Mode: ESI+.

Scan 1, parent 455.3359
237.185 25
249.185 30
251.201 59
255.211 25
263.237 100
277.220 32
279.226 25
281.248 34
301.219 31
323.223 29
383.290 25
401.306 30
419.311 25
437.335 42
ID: No confident match or formula. Observed at 4.4 min.

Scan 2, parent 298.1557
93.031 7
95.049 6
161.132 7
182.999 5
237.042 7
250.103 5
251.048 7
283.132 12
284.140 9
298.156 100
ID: Fragment formulas: 284.140 C16H18N3O2+, 161.132 C12H17+, 95.049 C6H7O+. Likely formula C17H19N3O2 ([M+H]+, ion C17H20N3O2+). Observed at 2.7 min.

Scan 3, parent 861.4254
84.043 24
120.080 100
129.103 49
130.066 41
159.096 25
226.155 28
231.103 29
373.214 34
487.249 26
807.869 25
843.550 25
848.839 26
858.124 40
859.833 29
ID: By mass alone: 130.066 C9H8N+, 120.080 C8H10N+. Observed at 3.2 min.

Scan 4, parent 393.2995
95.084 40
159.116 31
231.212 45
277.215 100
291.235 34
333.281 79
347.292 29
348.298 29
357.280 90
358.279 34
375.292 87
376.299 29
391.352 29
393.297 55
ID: By mass alone: 159.116 C12H15+. Observed at 5.1 min.

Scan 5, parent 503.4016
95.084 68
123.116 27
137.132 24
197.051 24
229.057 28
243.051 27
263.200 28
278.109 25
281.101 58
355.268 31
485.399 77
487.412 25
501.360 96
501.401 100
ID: By mass alone: 137.132 C10H17+. Observed at 5.3 min.

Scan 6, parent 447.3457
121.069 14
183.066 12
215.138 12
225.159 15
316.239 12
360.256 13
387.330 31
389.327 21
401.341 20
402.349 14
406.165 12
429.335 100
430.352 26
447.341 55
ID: Mass differences fit H2O to 429.335. Observed at 4.5 min.

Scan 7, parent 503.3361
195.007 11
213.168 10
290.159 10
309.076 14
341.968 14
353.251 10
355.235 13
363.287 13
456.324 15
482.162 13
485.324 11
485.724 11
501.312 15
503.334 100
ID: Fragment formulas: 485.324 C28H46NaO5+, 363.287 C21H40NaO3+. Tentative composition C28H48NaO6+. Observed at 4.3 min.

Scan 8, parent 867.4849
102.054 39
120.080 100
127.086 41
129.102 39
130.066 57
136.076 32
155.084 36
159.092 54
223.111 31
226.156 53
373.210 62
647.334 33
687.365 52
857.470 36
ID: By mass alone: 159.092 C10H11N2+, 136.076 C8H10NO+, 129.102 C6H13N2O+, 120.080 C8H10N+. Observed at 3.2 min.

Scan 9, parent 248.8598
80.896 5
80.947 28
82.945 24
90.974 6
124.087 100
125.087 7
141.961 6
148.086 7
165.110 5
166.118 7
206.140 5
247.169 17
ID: No confident match or formula. Observed at 6.7 min.

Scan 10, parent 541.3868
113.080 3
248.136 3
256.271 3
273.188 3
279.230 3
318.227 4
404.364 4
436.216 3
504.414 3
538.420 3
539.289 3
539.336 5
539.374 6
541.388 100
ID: Tentative composition C32H54NaO5+. This ion alone may not settle the call. Observed at 5.1 min.

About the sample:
Species: Homo sapiens
MS platform: maXis
Preparation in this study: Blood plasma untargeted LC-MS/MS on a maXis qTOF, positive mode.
Study design: Human blood plasma was collected over time after a dose of probe drugs (omeprazole, dextromethorphan, caffeine, midazolam) before and after antibiotic treatment to test how the gut microbiome affects drug metabolism. The data also serve to test ion identity networking.
Material: blood plasma
Method: LC-MS/MS positive mode maXis
Treatment: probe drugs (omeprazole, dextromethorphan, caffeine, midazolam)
Time: 360 min after dosing
Clinical group: after antibiotics
Dataset: INN - Drug Metabolism Blood
